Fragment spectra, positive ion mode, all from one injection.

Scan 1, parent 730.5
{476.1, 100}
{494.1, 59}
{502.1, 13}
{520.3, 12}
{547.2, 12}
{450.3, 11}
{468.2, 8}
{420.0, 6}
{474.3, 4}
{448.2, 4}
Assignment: Best ion formula, uncertain: C40H77NO8P+. This scan alone may not settle the call. Retention 19.0 min.

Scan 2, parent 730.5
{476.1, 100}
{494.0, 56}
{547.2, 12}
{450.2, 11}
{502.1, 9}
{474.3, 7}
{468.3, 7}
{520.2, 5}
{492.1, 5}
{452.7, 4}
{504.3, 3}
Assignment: Best ion formula, uncertain: C40H77NO8P+. This scan alone may not settle the call. Retention 19.0 min.

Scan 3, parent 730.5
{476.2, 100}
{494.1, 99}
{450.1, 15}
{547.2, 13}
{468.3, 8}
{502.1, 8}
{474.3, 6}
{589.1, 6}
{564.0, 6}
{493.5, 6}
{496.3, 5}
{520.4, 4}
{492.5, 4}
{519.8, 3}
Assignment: Best ion formula, uncertain: C40H77NO8P+. This scan alone may not settle the call. Retention 19.1 min.

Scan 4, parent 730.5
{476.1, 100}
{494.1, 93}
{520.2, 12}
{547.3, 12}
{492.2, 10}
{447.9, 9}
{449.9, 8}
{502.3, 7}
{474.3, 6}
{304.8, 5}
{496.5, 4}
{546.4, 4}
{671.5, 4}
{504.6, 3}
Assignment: Best ion formula, uncertain: C40H77NO8P+. This scan alone may not settle the call. Retention 19.1 min.

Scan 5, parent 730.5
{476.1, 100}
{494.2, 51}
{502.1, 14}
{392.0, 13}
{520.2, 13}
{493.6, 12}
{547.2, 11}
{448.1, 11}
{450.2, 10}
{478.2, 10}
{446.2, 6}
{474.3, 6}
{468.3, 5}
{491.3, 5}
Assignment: Best ion formula, uncertain: C40H77NO8P+. This scan alone may not settle the call. Retention 19.1 min.

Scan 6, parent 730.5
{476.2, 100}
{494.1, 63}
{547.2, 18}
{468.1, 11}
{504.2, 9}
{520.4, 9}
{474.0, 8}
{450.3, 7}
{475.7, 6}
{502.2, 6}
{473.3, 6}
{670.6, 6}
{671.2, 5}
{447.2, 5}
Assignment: Best ion formula, uncertain: C40H77NO8P+. This scan alone may not settle the call. Retention 19.1 min.

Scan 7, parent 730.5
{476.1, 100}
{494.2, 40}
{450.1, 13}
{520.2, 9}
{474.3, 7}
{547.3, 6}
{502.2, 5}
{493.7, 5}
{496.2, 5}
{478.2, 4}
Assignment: Best ion formula, uncertain: C40H77NO8P+. This scan alone may not settle the call. Retention 19.2 min.

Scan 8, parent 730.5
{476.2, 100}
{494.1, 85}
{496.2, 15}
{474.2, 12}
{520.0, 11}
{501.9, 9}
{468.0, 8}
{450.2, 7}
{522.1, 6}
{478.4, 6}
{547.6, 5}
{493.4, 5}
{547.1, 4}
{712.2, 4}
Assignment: Best ion formula, uncertain: C40H77NO8P+. This scan alone may not settle the call. Retention 19.2 min.

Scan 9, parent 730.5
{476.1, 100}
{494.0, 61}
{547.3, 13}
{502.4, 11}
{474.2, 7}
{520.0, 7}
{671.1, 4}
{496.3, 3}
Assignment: Best ion formula, uncertain: C40H77NO8P+. This scan alone may not settle the call. Retention 19.2 min.

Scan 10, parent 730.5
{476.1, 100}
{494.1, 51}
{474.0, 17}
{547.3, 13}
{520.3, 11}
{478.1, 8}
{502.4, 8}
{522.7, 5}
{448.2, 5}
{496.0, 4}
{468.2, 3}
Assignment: Best ion formula, uncertain: C40H77NO8P+. This scan alone may not settle the call. Retention 19.3 min.

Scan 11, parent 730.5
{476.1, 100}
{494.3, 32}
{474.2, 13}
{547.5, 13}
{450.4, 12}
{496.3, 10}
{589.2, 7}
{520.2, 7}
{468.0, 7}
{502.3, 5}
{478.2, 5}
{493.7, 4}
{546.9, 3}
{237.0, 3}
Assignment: Best ion formula, uncertain: C40H77NO8P+. This scan alone may not settle the call. Retention 19.3 min.

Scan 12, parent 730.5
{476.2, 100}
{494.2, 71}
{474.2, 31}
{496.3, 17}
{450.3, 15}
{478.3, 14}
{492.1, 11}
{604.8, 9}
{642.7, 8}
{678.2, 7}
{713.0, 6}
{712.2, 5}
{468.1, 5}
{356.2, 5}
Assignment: Best ion formula, uncertain: C40H77NO8P+. This scan alone may not settle the call. Retention 19.3 min.

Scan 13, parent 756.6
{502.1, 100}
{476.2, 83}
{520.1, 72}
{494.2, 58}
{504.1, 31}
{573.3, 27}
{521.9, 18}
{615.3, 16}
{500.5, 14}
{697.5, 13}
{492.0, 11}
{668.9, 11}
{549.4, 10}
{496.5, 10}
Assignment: Best ion formula, uncertain: C42H79NO8P+. Retention 19.5 min.

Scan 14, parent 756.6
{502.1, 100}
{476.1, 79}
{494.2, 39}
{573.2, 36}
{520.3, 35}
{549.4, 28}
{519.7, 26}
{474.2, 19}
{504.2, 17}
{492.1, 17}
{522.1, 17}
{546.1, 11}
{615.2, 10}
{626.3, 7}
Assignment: Best ion formula, uncertain: C42H79NO8P+. Retention 19.6 min.

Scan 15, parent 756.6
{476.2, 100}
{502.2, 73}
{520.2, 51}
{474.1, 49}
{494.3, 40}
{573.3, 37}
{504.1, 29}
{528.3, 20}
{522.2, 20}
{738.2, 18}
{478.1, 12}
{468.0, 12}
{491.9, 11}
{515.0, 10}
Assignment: Best ion formula, uncertain: C42H79NO8P+. Retention 19.6 min.

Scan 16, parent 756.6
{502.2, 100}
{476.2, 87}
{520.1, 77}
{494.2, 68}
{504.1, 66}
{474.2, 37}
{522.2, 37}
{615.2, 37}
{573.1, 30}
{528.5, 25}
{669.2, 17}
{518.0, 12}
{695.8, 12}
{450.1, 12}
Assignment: Best ion formula, uncertain: C42H79NO8P+. Retention 19.6 min.

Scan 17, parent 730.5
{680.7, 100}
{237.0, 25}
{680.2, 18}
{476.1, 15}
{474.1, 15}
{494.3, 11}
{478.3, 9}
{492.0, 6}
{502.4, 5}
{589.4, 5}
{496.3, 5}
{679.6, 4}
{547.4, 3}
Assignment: Best ion formula, uncertain: C40H77NO8P+. This scan alone may not settle the call. Retention 19.8 min.

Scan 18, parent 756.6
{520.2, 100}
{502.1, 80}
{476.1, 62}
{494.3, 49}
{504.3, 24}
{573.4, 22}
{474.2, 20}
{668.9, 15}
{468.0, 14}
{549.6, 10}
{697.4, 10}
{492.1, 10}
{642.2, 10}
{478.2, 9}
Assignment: Best ion formula, uncertain: C42H79NO8P+. Retention 19.8 min.

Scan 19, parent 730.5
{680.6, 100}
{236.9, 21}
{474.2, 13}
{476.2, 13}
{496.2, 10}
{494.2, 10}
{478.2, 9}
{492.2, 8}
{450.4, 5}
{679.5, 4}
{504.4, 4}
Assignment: Best ion formula, uncertain: C40H77NO8P+. This scan alone may not settle the call. Retention 19.8 min.

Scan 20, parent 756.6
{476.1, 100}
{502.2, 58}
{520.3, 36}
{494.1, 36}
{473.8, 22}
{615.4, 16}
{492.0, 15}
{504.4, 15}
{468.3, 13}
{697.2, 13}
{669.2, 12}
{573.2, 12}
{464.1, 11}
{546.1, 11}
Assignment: Best ion formula, uncertain: C42H79NO8P+. Retention 19.8 min.

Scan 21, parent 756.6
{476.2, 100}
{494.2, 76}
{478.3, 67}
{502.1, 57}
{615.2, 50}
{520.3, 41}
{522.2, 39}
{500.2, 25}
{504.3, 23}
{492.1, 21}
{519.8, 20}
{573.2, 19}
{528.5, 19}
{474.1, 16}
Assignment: Best ion formula, uncertain: C42H79NO8P+. Retention 19.9 min.

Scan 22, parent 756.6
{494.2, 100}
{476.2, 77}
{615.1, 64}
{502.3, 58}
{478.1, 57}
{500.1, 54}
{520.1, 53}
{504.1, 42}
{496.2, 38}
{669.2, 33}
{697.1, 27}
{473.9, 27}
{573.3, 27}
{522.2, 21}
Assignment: Best ion formula, uncertain: C42H79NO8P+. Retention 20.0 min.

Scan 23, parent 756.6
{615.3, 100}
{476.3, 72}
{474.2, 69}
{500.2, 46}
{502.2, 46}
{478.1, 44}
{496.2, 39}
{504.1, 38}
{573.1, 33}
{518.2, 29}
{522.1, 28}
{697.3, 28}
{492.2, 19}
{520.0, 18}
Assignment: Best ion formula, uncertain: C42H79NO8P+. Retention 20.1 min.

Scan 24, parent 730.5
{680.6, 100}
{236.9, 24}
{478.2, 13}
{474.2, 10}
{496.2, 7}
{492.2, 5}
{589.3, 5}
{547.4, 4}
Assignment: Best ion formula, uncertain: C40H77NO8P+. This scan alone may not settle the call. Retention 20.1 min.

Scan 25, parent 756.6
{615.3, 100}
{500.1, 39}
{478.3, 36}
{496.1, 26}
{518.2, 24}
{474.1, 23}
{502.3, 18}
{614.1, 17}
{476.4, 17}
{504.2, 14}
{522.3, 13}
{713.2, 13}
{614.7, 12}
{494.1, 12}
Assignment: Best ion formula, uncertain: C42H79NO8P+. This scan alone may not settle the call. Retention 20.4 min.

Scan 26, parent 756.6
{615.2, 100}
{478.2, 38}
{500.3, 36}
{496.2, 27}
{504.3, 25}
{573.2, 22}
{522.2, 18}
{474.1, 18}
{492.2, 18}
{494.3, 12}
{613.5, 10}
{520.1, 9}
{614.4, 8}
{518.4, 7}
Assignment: Best ion formula, uncertain: C42H79NO8P+. This scan alone may not settle the call. Retention 20.4 min.

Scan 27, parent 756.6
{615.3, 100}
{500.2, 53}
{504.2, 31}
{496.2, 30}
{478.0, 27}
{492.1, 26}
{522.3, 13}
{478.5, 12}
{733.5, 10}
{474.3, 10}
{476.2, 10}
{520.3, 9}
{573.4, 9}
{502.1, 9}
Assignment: Best ion formula, uncertain: C42H79NO8P+. This scan alone may not settle the call. Retention 20.5 min.

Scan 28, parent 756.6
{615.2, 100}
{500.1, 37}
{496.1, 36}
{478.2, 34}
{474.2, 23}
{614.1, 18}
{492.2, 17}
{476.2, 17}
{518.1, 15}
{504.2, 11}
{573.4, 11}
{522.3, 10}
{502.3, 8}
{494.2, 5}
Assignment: Best ion formula, uncertain: C42H79NO8P+. This scan alone may not settle the call. Retention 20.5 min.

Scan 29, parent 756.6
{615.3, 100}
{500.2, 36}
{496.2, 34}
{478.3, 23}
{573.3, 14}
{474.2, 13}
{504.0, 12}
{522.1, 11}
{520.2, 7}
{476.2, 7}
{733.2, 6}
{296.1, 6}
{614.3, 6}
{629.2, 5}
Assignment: Best ion formula, uncertain: C42H79NO8P+. Retention 20.5 min.

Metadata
Source: Homo sapiens
Preparation in this study: Lipid extraction from cultured fibroblasts; lipidomics by LC-MS.
This injection: material: fibroblast cells; genotype: PEX3 knockdown; treatment: human cytomegalovirus infection
Data set: MetaboLights MTBLS652 - GNPS Infection-Induced Peroxisome Biogenesis Is a Metabolic Strategy for Herpesvirus Replication
Accession: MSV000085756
